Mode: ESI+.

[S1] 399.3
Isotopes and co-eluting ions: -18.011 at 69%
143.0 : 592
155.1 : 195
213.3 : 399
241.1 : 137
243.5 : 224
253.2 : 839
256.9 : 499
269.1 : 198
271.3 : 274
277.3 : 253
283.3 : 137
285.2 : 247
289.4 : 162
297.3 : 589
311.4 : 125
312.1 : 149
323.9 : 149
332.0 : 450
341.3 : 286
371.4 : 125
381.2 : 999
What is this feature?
Best ion formula, uncertain: C25H35O4+. The call may need more than this one scan. Retention time: 85.6 min. Energy setting: 35.

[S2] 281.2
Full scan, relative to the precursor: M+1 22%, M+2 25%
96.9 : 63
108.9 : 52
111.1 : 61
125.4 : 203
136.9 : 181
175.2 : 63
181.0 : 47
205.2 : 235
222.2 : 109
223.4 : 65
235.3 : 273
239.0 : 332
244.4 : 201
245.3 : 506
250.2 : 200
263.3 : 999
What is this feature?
Best ion formula, uncertain: C18H33O2+. The call may need more than this one scan. Retention time: 85.8 min. Energy setting: 35.

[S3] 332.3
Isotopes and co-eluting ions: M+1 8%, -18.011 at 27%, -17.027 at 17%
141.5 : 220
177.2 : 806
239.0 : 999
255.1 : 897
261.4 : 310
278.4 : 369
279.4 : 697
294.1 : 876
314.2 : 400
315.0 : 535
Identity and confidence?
Best ion formula, uncertain: C18H38NO4+. The call may need more than this one scan. Retention time: 85.9 min. Energy setting: 35.

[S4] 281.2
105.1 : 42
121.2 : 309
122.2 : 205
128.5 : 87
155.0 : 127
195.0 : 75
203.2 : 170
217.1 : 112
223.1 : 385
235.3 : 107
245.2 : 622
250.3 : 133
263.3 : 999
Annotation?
Best ion formula, uncertain: C18H33O2+. The call may need more than this one scan. Retention time: 86.3 min. Energy setting: 35.

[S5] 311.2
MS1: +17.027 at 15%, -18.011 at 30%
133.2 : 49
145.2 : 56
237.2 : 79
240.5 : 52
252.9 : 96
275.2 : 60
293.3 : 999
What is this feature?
Best ion formula, uncertain: C18H31O4+. The call may need more than this one scan. Retention time: 86.4 min. Energy setting: 35.

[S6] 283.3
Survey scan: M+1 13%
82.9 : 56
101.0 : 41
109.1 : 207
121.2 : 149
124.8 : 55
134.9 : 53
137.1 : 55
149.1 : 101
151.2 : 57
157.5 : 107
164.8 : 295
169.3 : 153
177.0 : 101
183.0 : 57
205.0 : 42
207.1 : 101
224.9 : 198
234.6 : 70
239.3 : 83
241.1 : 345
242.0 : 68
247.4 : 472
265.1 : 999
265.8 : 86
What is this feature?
Best ion formula, uncertain: C18H35O2+. The call may need more than this one scan. Retention time: 87.2 min. Energy setting: 35.

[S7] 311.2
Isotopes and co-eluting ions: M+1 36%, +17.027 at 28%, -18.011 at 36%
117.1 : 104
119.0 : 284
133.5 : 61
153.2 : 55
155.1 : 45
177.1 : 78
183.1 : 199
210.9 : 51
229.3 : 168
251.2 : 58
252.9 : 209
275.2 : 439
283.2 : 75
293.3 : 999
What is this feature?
Best ion formula, uncertain: C18H31O4+. The call may need more than this one scan. Retention time: 87.3 min. Energy setting: 35.

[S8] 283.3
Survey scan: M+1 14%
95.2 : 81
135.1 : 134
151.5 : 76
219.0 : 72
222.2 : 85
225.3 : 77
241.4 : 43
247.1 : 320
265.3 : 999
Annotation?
Best ion formula, uncertain: C18H35O2+. The call may need more than this one scan. Retention time: 88.0 min. Energy setting: 35.

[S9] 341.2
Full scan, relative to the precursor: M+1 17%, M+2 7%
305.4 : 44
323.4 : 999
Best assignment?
Best ion formula, uncertain: C23H33O2+. The call may need more than this one scan. Retention time: 88.2 min. Energy setting: 35.

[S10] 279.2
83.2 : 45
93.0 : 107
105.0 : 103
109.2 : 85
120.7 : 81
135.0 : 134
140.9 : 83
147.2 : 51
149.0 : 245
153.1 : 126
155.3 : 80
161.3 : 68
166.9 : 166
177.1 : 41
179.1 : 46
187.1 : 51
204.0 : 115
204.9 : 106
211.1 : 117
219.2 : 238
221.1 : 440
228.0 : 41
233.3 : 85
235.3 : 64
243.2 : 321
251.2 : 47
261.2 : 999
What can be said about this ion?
Best ion formula, uncertain: C18H31O2+. The call may need more than this one scan. Retention time: 88.7 min. Energy setting: 35.

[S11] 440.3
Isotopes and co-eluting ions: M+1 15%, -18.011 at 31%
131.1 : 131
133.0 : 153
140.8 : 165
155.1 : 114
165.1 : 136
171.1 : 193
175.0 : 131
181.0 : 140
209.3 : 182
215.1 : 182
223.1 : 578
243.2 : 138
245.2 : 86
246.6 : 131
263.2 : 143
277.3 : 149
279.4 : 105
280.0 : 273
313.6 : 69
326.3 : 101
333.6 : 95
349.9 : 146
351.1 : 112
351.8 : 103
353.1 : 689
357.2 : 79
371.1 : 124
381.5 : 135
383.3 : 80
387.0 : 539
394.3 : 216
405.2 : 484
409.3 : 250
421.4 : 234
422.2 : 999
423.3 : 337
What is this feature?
Best ion formula, uncertain: C20H42NO7S+. The call may need more than this one scan. Retention time: 88.8 min. Energy setting: 35.

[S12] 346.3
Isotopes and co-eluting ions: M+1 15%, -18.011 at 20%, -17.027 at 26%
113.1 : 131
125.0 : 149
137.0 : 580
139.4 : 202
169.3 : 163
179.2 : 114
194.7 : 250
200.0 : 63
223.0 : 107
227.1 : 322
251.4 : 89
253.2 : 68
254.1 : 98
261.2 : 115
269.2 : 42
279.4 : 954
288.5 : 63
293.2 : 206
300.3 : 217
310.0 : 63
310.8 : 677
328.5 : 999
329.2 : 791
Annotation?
Best ion formula, uncertain: C18H36NO5+. The call may need more than this one scan. Retention time: 89.6 min. Energy setting: 35.

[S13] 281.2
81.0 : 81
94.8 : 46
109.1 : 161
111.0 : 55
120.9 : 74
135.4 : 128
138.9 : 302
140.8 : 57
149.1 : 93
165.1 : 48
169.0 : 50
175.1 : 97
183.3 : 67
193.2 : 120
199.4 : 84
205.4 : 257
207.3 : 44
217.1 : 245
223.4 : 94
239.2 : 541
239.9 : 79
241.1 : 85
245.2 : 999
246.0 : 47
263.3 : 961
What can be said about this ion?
Best ion formula, uncertain: C18H33O2+. The call may need more than this one scan. Retention time: 90.2 min. Energy setting: 35.

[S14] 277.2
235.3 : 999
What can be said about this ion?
Best ion formula, uncertain: C17H25O3+. The call may need more than this one scan. Retention time: 90.5 min. Energy setting: 35.

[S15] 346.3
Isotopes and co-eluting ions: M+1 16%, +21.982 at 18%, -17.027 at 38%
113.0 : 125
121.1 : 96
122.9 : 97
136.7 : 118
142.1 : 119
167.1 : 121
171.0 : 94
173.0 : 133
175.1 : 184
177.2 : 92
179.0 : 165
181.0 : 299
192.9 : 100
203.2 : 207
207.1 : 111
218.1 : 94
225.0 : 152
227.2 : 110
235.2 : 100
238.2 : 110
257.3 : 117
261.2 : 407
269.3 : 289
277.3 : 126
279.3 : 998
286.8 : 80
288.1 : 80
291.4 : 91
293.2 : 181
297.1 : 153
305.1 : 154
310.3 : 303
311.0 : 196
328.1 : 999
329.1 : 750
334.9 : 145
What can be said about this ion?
Best ion formula, uncertain: C18H36NO5+. The call may need more than this one scan. Retention time: 90.8 min. Energy setting: 35.

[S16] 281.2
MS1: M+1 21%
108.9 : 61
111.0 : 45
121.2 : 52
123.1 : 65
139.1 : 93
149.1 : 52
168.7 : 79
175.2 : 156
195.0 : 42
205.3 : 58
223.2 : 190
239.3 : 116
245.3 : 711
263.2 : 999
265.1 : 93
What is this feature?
Best ion formula, uncertain: C18H33O2+. The call may need more than this one scan. Retention time: 90.9 min. Energy setting: 35.

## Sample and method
Mass spectrometer: LTQ-FT (Thermo Fisher Scientific)
Sample: a blank or control run
Project: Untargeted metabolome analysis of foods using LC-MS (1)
